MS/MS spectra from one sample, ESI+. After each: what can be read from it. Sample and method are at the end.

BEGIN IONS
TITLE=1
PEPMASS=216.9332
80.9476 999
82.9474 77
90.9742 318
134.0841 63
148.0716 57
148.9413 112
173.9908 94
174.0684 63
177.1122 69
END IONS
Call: Reads as inorganic or metal-containing ion. Retention 9.9 min.

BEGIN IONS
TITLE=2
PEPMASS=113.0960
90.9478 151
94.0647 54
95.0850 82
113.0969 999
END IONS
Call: Ion C7H13O+, likely [M+H]+ of C7H12O; structure open. Retention 1.4 min.

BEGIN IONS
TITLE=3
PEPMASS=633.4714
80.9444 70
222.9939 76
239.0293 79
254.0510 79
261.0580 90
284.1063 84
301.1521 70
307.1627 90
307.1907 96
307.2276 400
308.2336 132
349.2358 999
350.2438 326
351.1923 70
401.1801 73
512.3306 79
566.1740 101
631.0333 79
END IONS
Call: Best ion formula, uncertain: C36H66NaO7+. Retention 5.5 min.
Assigned peaks: 307.1907 C18H27O4+; 307.2276 C19H31O3+

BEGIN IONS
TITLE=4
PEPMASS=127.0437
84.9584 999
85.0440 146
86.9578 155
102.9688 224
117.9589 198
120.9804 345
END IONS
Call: Reads as inorganic or metal-containing ion. Retention 1.2 min.

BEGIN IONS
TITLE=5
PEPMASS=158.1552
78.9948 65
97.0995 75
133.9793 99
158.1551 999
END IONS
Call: Best ion formula, uncertain: C9H20NO+. This scan alone may not settle the call. Retention 4.2 min.

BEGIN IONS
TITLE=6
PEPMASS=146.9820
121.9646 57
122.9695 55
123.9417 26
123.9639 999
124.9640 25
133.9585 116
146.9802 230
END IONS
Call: Reads as inorganic or metal-containing ion. Retention 10.5 min.

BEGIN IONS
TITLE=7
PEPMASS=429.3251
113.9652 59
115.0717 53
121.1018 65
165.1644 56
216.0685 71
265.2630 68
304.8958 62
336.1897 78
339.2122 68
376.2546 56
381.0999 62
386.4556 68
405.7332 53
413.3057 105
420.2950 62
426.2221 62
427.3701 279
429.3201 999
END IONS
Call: Small ions: 165.1644 C12H21+, 121.1018 C9H13+. No confident formula. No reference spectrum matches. Retention 6.4 min.

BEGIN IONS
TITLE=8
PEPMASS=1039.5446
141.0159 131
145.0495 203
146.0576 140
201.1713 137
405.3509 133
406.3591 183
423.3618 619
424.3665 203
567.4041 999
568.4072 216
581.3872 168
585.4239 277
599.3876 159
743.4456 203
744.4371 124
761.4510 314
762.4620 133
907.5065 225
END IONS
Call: Composition C53H83O20+; not identified further. Class: Organooxygen compounds. Retention 5.0 min.
Assigned peaks: 145.0495 C6H9O4+; 405.3509 C30H45+; 423.3618 C30H47O+; 585.4239 C29H61O11+; 743.4456 C35H67O16+; 907.5065 C48H75O16+

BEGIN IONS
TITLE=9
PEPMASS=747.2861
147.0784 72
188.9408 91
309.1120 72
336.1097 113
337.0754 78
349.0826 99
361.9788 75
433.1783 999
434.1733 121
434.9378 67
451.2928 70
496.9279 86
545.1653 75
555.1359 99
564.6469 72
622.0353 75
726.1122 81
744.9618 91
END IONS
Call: No confident formula. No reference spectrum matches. Retention 3.4 min.

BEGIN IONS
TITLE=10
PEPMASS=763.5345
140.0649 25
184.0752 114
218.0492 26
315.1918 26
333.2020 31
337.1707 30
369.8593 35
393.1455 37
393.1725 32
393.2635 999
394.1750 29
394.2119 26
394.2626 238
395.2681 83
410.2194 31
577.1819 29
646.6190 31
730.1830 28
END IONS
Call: Best ion formula, uncertain: C42H76NaO10+. Retention 6.9 min.

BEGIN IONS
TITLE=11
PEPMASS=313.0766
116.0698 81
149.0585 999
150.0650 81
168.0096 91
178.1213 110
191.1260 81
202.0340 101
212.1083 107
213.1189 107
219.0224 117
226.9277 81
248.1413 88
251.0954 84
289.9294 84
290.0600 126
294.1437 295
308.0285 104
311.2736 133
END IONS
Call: Small ions: 116.0698 C5H10NO2+. No confident formula. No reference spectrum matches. Retention 0.9 min.

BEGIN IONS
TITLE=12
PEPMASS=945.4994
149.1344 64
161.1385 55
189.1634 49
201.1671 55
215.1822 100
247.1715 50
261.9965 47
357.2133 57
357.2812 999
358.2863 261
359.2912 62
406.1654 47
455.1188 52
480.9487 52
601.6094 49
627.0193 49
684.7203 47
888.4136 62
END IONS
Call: Best ion formula, uncertain: C48H81O14S2+. This scan alone may not settle the call. Retention 4.4 min.
Assigned peaks: 189.1634 C14H21+; 201.1671 C12H25S+; 215.1822 C13H27S+; 247.1715 C13H27O2S+; 357.2133 C15H33O9+

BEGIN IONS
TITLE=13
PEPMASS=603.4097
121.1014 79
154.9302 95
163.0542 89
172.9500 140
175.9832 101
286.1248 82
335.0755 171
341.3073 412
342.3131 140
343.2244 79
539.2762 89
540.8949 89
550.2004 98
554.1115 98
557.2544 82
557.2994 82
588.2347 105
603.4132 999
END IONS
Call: Small ions: 121.1014 C9H13+. No confident formula. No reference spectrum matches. Retention 5.8 min.

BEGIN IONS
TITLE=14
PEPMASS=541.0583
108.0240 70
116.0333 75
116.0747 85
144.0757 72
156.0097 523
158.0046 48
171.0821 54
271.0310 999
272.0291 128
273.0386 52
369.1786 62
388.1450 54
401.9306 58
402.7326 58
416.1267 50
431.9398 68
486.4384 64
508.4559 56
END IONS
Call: Possibly a dimer of the ion at 271.0310. Small ions: 144.0757 C5H10N3O2+, 116.0333 C4H6NO3+. No confident formula. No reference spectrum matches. Retention 2.3 min.

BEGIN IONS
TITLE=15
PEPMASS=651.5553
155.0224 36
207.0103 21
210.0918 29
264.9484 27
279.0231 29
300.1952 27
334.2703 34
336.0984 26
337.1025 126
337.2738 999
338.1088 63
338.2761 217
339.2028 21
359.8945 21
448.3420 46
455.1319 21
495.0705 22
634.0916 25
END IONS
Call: Composition C38H76NaO6+; not identified further. This scan alone may not settle the call. Retention 6.6 min.

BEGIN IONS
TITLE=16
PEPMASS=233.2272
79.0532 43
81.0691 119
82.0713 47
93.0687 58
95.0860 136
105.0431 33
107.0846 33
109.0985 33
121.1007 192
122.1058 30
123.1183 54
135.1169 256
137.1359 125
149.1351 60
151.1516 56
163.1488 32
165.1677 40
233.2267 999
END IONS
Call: Composition C17H29+; not identified further. This scan alone may not settle the call. Retention 5.7 min.
Structure candidates for C17H30O [M+H-H2O]+, most likely first: heptadeca-7,9,12-trien-6-ol, CCCCC=CCC=CC=CC(O)CCCCC 0.10; C=CCCCCCC(O)C=CC=CCCCCC (in silico) 0.03; not listed 0.87
Assigned peaks: 79.0532 C6H7+; 81.0691 C6H9+; 93.0687 C7H9+; 95.0860 C7H11+; 107.0846 C8H11+; 121.1007 C9H13+; 135.1169 C10H15+ loss of C7H14; 163.1488 C12H19+ loss of C5H10; 233.2267 C17H29+ (precursor)

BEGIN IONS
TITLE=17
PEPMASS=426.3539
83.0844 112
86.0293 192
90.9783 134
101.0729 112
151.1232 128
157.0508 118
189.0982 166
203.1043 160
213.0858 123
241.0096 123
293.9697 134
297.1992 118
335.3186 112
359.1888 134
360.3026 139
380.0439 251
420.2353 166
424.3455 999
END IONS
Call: Small ions: 151.1232 C9H15N2+, 83.0844 C6H11+. No confident formula. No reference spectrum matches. Retention 6.5 min.

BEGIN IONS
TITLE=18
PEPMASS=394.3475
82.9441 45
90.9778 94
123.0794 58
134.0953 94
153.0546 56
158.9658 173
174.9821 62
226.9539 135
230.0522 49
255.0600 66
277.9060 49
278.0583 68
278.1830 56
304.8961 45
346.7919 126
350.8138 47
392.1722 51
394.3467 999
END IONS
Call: Composition C28H44N+; not identified further. This scan alone may not settle the call. Retention 8.9 min.

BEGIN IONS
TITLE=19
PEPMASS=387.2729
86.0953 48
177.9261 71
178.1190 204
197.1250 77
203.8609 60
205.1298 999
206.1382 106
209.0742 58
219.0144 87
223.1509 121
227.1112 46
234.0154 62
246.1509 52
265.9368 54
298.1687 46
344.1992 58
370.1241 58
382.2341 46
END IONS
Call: Best ion formula, uncertain: C20H36N4NaO2+. This scan alone may not settle the call. Retention 3.1 min.
Assigned peaks: 86.0953 C5H12N+; 197.1250 C8H18N2NaO2+; 205.1298 C10H18N2NaO+; 246.1509 C15H20NO2+

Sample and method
Organism: Homo sapiens
Instrument: impact
Method: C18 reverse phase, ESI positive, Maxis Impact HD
Time: day 12
Material: feces
Clinical group: healthy
Extract: ethanol-water (9:1)
Title: Malawi Legume Study
